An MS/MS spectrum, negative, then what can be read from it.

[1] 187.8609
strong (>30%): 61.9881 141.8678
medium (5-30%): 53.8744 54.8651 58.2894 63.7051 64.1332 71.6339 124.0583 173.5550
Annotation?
Likely inorganic or metal-containing ion. A better scan would help confirm this. It comes off at 6.6 min. Collision energy 35.

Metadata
Source: Vibrio cholerae
Mass spectrometer: Thermo Fusion Orbitrap
Method: rp neg
Strain: N16961 background
Material: bacterial cells
Title: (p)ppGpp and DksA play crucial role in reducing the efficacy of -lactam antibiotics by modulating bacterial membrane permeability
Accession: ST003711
